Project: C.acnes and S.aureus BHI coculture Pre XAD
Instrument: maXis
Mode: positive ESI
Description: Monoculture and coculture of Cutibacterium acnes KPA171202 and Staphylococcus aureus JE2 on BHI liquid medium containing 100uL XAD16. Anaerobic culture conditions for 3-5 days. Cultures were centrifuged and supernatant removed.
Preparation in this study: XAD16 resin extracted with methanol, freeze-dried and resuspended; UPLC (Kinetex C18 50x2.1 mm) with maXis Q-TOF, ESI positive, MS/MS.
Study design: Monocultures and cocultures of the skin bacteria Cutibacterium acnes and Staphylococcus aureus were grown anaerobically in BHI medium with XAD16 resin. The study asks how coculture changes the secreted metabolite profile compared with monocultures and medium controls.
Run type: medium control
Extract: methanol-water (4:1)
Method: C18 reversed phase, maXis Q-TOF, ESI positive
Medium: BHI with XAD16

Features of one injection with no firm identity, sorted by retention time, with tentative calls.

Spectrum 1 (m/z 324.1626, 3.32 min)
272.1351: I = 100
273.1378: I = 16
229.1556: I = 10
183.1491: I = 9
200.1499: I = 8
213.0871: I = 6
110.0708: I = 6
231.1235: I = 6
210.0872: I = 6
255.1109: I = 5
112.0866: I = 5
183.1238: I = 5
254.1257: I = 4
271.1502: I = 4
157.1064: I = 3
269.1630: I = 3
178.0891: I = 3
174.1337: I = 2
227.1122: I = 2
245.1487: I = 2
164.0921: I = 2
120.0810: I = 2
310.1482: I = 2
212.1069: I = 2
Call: Small ions: 112.0866 C5H10N3+, 110.0708 C5H8N3+. No formula scored well. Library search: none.

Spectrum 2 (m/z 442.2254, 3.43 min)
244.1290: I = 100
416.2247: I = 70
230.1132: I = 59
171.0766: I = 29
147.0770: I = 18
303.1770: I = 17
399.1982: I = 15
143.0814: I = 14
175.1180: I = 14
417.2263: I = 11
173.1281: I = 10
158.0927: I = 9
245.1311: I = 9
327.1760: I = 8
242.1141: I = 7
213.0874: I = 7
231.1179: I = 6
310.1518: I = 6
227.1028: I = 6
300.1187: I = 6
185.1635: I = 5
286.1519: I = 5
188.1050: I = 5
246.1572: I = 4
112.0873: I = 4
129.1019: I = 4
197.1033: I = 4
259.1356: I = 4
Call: Small ions: 173.1281 C8H17N2O2+, 143.0814 C6H11N2O2+. No formula scored well. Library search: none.

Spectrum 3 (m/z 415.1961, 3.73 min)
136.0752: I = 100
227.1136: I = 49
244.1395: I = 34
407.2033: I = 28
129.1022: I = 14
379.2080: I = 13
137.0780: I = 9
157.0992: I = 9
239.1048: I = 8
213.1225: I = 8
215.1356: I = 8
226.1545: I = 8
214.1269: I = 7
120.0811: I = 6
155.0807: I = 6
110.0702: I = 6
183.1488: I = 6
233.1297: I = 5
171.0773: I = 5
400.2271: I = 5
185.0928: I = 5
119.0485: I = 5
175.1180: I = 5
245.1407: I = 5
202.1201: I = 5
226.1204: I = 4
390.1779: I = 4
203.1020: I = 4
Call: Small ions: 136.0752 C8H10NO+, 129.1022 C6H13N2O+, 120.0811 C8H10N+. Commonly read as 136.0752 (tyrosine immonium), though other structures fit. No formula scored well. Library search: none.

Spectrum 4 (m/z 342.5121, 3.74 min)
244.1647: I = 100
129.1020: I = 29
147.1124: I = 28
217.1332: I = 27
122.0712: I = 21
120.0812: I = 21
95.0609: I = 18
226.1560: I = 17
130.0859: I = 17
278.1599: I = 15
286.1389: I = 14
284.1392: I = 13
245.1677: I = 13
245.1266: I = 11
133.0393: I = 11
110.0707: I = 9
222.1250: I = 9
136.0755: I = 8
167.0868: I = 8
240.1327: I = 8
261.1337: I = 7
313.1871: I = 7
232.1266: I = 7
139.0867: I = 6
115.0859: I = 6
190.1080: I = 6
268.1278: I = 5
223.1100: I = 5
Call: Small ions: 139.0867 C7H11N2O+, 136.0755 C8H10NO+, 130.0859 C6H12NO2+, 129.1020 C6H13N2O+, 115.0859 C5H11N2O+, 110.0707 C5H8N3+. No formula scored well. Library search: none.

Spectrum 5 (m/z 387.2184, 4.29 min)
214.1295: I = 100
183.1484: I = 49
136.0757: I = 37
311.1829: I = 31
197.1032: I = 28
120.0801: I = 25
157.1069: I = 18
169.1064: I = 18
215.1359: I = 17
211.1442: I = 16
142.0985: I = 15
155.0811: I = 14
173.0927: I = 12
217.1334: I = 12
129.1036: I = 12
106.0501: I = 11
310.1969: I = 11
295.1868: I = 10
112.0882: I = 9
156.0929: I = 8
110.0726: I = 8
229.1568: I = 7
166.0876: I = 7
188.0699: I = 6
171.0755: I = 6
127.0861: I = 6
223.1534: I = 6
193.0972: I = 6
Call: Small ions: 171.0755 C7H11N2O3+, 155.0811 C7H11N2O2+, 136.0757 C8H10NO+, 127.0861 C6H11N2O+, 120.0801 C8H10N+, 106.0501 C3H8NO3+. Commonly read as 136.0757 (tyrosine immonium), 120.0801 (phenylalanine immonium), though other structures fit. No formula scored well. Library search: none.

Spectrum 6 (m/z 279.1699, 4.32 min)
120.0808: I = 100 <C8H10N+>
212.1028: I = 40
167.0817: I = 31 <C8H11N2O2+>
195.0742: I = 23
211.1461: I = 20
183.1507: I = 18
166.0862: I = 17 <C9H12NO2+>
229.1542: I = 16 <C11H21N2O3+>
159.0916: I = 10 <C10H11N2+>
125.0690: I = 10
130.0642: I = 9 <C9H8N+>
144.0811: I = 9 <C10H10N+>
264.1345: I = 9
184.1092: I = 8
196.0637: I = 8
239.1385: I = 8 <C12H19N2O3+>
220.1443: I = 8
213.1025: I = 8 <C13H13N2O+>
121.0840: I = 8
129.1039: I = 7
184.1508: I = 6
110.0714: I = 6
114.0912: I = 6 <C6H12NO+>
168.0843: I = 6
103.0532: I = 5 <C8H7+>
263.1415: I = 5
143.1175: I = 4 <C7H15N2O+>
153.0647: I = 4 <C7H9N2O2+>
Call: Likely formula C15H22N2O3 ([M+H]+, ion C15H23N2O3+). Likely class: Carboxylic acids and derivatives. Estimated probability 0.80.

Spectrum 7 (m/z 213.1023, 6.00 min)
168.0803: I = 100 <C12H10N+>
167.0718: I = 39 <C12H9N+•>
195.0902: I = 38
196.0761: I = 22 <C13H10NO+>
169.0827: I = 19
185.1071: I = 16 <C12H13N2+>
213.1017: I = 15 <C13H13N2O+ precursor>
144.0819: I = 15
198.0811: I = 11
154.0650: I = 8 <C11H8N+>
170.0882: I = 8
142.0654: I = 6 <C10H8N+>
184.0766: I = 6
141.0696: I = 5 <C11H9+>
155.0715: I = 5
185.0730: I = 5
170.0624: I = 5
143.0735: I = 5
197.0771: I = 4
158.0978: I = 3
98.0641: I = 3
144.0422: I = 3
186.1075: I = 3
171.0845: I = 3
145.0862: I = 3
115.0531: I = 2
183.1457: I = 2
128.0629: I = 2
Call: Tentative composition C13H13N2O+. This spectrum alone may not be enough to confirm it. Estimated probability 0.71.

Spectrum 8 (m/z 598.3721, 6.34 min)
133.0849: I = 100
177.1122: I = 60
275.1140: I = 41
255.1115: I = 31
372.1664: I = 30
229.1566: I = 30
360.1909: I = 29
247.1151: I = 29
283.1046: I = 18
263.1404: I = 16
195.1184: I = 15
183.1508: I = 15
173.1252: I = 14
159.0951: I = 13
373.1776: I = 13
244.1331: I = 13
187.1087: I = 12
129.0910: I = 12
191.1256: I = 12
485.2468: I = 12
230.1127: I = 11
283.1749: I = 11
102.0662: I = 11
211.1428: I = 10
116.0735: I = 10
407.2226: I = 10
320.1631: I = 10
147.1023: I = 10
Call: Small ions: 129.0910 C7H13O2+. No formula scored well. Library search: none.

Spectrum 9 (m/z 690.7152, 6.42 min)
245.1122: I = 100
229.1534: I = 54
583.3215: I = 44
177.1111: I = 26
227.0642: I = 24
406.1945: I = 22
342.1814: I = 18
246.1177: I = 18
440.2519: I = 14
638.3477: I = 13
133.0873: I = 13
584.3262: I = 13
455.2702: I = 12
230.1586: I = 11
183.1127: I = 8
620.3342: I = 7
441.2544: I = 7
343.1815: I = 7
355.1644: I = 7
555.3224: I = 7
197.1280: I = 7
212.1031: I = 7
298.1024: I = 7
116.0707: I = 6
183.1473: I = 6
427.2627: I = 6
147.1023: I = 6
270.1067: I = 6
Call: Small ions: 116.0707 C5H10NO2+. No formula scored well. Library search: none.

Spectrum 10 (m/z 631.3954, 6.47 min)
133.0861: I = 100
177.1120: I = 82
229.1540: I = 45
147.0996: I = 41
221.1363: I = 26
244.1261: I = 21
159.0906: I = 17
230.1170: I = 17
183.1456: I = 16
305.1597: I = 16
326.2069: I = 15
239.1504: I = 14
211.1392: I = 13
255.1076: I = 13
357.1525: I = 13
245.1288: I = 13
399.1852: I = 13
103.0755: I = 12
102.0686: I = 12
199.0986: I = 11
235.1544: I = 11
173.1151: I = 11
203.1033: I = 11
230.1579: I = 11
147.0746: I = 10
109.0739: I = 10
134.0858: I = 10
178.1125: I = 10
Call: Small ions: 159.0906 C10H11N2+, 133.0861 C6H13O3+, 103.0755 C5H11O2+. Commonly read as 159.0906 (tryptophan immonium), 133.0861 (polyethylene glycol unit), though other structures fit. No formula scored well. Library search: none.

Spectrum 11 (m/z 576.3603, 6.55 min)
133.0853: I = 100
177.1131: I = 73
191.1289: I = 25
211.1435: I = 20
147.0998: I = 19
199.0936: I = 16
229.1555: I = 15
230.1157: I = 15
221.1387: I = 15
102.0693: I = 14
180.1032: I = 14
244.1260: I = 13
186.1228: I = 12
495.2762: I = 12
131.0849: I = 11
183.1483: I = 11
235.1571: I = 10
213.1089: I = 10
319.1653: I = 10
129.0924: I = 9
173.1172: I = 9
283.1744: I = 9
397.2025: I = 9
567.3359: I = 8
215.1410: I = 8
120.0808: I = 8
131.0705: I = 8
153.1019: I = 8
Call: Small ions: 173.1172 C9H17O3+, 153.1019 C8H13N2O+, 131.0849 C10H11+, 131.0705 C6H11O3+, 120.0808 C8H10N+. No formula scored well. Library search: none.

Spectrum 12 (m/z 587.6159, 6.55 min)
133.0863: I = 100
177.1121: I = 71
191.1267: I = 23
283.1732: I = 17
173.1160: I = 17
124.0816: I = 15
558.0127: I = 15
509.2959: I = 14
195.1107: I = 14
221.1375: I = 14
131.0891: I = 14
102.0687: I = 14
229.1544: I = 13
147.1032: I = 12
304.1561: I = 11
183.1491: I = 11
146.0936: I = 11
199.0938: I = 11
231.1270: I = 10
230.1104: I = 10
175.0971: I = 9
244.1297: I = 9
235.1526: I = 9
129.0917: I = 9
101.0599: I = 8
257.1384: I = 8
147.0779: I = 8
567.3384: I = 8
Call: Small ions: 133.0863 C6H13O3+, 101.0599 C5H9O2+. Commonly read as 133.0863 (polyethylene glycol unit), though other structures fit. No formula scored well. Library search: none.

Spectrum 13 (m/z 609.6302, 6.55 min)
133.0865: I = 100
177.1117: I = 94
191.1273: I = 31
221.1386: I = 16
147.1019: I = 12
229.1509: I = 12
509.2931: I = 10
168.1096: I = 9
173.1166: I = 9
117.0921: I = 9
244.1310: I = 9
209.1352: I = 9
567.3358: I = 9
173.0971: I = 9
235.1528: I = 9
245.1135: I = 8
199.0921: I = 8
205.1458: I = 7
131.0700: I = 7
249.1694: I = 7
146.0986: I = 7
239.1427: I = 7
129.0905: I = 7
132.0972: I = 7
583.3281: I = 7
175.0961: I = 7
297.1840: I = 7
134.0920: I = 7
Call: Small ions: 147.1019 C7H15O3+, 131.0700 C6H11O3+. No formula scored well. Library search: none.

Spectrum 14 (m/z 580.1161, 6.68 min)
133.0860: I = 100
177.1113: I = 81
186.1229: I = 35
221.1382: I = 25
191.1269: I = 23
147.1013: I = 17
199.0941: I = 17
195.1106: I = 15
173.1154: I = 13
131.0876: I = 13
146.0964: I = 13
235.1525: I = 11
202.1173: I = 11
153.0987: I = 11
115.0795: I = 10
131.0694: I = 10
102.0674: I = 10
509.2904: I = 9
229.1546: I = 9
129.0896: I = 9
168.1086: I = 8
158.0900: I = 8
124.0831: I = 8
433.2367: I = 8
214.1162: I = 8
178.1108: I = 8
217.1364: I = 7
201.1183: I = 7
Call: Small ions: 147.1013 C7H15O3+, 146.0964 C10H12N+, 133.0860 C6H13O3+. Commonly read as 133.0860 (polyethylene glycol unit), though other structures fit. No formula scored well. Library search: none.

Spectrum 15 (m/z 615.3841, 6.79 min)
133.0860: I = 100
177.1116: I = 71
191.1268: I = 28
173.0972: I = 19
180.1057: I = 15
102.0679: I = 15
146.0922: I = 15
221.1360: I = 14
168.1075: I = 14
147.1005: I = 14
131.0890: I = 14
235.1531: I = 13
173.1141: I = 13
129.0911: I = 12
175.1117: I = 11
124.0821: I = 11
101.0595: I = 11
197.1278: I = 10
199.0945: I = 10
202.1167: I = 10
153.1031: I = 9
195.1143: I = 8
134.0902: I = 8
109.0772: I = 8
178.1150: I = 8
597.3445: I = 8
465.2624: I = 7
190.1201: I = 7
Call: Small ions: 146.0922 C5H12N3O2+, 133.0860 C6H13O3+, 129.0911 C7H13O2+, 101.0595 C5H9O2+. Commonly read as 133.0860 (polyethylene glycol unit), though other structures fit. No formula scored well. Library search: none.

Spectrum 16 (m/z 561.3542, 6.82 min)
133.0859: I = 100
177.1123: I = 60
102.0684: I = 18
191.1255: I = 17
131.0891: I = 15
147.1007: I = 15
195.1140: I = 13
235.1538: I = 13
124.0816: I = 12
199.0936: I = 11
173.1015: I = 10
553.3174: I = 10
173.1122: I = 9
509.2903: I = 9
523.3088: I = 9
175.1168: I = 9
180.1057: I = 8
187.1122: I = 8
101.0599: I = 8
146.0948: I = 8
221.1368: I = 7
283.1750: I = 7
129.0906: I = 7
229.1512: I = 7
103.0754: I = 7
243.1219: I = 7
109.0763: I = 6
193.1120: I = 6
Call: Small ions: 133.0859 C6H13O3+, 129.0906 C7H13O2+, 109.0763 C6H9N2+, 103.0754 C5H11O2+, 101.0599 C5H9O2+. Commonly read as 133.0859 (polyethylene glycol unit), though other structures fit. No formula scored well. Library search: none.

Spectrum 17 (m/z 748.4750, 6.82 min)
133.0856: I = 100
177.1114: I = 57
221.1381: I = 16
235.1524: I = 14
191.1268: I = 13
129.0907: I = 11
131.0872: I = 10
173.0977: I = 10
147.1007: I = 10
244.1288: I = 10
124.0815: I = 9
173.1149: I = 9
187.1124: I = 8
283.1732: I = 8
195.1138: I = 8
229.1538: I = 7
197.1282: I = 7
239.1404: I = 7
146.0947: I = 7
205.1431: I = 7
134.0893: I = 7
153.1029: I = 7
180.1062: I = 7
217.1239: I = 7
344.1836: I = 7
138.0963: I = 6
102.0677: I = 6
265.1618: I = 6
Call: Small ions: 133.0856 C6H13O3+, 129.0907 C7H13O2+. Commonly read as 133.0856 (polyethylene glycol unit), though other structures fit. No formula scored well. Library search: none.

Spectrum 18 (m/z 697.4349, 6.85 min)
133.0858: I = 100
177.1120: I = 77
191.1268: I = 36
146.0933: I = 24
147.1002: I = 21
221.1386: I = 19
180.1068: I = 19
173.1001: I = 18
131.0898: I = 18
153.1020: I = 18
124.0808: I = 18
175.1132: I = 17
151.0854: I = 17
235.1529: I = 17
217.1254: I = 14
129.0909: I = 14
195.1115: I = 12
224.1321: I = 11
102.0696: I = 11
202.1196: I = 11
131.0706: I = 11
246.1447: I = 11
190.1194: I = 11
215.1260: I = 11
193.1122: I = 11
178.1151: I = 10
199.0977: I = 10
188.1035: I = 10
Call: Small ions: 153.1020 C8H13N2O+, 133.0858 C6H13O3+, 131.0706 C6H11O3+, 129.0909 C7H13O2+. Commonly read as 133.0858 (polyethylene glycol unit), though other structures fit. No formula scored well. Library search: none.

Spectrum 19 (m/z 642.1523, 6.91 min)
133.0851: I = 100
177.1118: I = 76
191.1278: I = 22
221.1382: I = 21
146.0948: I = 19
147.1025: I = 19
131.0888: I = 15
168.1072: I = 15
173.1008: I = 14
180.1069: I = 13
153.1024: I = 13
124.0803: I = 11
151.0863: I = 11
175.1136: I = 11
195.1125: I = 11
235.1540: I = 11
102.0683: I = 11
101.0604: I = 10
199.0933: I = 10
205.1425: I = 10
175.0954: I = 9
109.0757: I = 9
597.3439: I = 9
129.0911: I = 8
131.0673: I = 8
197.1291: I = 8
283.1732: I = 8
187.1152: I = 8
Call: Small ions: 153.1024 C8H13N2O+, 151.0863 C8H11N2O+, 129.0911 C7H13O2+, 109.0757 C6H9N2+. No formula scored well. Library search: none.
